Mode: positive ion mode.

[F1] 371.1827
    89.0604 ... 0.032
    95.0498 ... 0.023 (C6H7O+)
    147.0920 ... 0.024
    163.0367 ... 0.125 (C7H8NaO3+)
    165.1278 ... 0.033 (C11H17O+)
    179.0320 ... 0.034 (C7H8NaO4+)
    189.0529 ... 0.036 (C9H10NaO3+)
    191.0686 ... 0.022 (C9H12NaO3+)
    215.1046 ... 0.078 (C12H16NaO2+)
    230.1281 ... 0.149 (C13H19NaO2+•)
    231.1363 ... 0.031 (C13H20NaO2+)
    268.2638 ... 0.049
    353.1730 ... 0.095 (C20H26NaO4+ loss of H2O)
    371.1834 ... 1.000 (precursor)
Annotation: Best ion formula, uncertain: C20H28NaO5+. (p = 0.57).

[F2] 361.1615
    69.0706 ... 0.025 (C5H9+)
    80.0240 ... 0.042
    92.9954 ... 0.034 (C3H2NaO2+)
    93.0316 ... 0.023 (C4H6NaO+)
    95.0862 ... 0.027 (C7H11+)
    97.0653 ... 0.035 (C6H9O+)
    109.0652 ... 0.037 (C7H9O+)
    109.1018 ... 0.022 (C8H13+)
    121.0263 ... 0.064 (C5H6NaO2+)
    136.0497 ... 0.043
    221.1148 ... 0.020 (C11H18NaO3+)
    269.1905 ... 0.020
    343.1527 ... 0.025 (C18H24NaO5+ loss of H2O)
    361.1624 ... 1.000 (precursor)
Annotation: Best ion formula, uncertain: C18H26NaO6+. (p = 0.65).

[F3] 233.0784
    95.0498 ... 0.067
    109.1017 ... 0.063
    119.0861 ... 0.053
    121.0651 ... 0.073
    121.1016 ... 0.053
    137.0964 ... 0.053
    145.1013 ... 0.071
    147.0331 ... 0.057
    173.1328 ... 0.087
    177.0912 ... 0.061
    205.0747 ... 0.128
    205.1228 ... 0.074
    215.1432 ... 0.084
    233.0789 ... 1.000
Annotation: Best ion formula, uncertain: C11H14NaO4+. This spectrum alone may not be enough to confirm it.

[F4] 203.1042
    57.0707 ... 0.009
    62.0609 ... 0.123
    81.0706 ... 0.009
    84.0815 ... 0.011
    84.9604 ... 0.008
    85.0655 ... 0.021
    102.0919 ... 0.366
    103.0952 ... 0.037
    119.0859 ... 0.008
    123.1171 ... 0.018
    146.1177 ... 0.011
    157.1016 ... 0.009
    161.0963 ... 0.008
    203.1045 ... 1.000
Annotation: Ion formula C11H16NaO2+; adduct and structure open. This ion alone may not settle the call.

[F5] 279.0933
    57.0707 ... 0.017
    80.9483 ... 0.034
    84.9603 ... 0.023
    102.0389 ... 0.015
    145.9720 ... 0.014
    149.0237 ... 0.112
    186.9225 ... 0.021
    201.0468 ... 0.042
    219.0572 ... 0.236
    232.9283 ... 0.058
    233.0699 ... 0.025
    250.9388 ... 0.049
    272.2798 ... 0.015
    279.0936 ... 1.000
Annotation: Ion formula C18H16OP+; adduct and structure open.

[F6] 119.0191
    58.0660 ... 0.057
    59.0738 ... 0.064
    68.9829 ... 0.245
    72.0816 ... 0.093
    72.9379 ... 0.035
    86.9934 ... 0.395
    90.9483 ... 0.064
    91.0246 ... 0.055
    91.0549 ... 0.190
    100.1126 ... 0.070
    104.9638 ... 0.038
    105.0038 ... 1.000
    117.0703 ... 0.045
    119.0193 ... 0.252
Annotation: Likely magnesium adduct ion: MgC2H7O4+. (p = 0.97).

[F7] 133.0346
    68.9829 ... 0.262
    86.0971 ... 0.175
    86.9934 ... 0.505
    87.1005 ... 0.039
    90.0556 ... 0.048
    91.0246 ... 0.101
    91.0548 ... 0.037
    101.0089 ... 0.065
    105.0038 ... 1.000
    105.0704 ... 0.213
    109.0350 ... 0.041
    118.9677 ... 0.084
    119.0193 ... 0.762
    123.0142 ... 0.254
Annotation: Likely magnesium adduct ion: MgC3H9O4+. (p = 0.97).

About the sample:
MS platform: Q Exactive
Preparation in this study: Chemical standards in plate wells, analysed by LC-MS/MS on a Q Exactive.
Run type: standard
Method: Q Exactive, re-run after instrument repair
Material: chemical standards (plate 2)
Project: MSMS-Chooser - GNPS00002 CORRECT
